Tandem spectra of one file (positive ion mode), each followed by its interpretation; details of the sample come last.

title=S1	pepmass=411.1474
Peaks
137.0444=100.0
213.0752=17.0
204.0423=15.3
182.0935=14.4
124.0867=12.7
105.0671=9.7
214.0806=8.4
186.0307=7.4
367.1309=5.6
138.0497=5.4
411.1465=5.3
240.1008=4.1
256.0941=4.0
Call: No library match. Ranked ion formulas (unconfirmed): C21H23N4O3S+ (score 0.28, explains 100%). RT 304 s.

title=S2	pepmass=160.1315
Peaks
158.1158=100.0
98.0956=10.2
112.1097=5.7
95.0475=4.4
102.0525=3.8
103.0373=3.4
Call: Ion formula C8H18NO2+; adduct and structure open. Much of the strong signal is not assigned to this ion. RT 20 s.

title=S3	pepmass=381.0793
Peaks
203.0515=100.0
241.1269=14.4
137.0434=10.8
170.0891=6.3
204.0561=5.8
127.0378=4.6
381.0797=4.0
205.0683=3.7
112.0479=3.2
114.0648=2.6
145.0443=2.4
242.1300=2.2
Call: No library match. Ranked ion formulas (unconfirmed): C12H22NaO10S+ (score 0.22, explains 92%); C14H19N2NaO7P+ (score 0.12, explains 92%). RT 17 s.

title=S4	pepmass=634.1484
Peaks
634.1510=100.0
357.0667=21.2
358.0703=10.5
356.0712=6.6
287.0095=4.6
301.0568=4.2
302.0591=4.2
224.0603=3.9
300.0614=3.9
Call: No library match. Ranked ion formulas (unconfirmed): C30H29NNaO13+ (score 0.11, explains 100%). RT 571 s.

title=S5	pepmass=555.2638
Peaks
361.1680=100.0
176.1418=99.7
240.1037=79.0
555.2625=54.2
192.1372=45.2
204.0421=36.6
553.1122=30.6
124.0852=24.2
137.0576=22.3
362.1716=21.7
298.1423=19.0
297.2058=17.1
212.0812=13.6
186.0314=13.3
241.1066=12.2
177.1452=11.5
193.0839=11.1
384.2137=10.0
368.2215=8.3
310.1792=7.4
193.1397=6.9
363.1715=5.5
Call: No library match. Formula: undetermined. RT 395 s.

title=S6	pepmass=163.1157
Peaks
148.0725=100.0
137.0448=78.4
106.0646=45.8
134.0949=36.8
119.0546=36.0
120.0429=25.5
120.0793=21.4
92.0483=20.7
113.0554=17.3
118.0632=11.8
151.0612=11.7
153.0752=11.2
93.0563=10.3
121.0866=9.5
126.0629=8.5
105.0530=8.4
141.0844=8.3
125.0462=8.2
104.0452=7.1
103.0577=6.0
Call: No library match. Formula: undetermined. RT 430 s.

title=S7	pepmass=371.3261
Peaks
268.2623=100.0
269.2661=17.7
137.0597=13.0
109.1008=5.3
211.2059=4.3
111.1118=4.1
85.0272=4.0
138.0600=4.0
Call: Tentative composition C21H43N2O3+. (p = 0.77). RT 381 s.
Peaks: m/z 268.2623 C17H34NO+ (C4H9NO2 lost); m/z 211.2059 C14H27O+ (C7H16N2O2 lost); m/z 137.0597 C8H9O2+; m/z 109.1008 C8H13+; m/z 85.0272 C4H5O2+

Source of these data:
Mass spectrometer: maXis
Method: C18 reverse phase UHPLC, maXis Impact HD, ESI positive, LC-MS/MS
Run type: blank
Title: GFOP - Food - Italy - Italy plate1
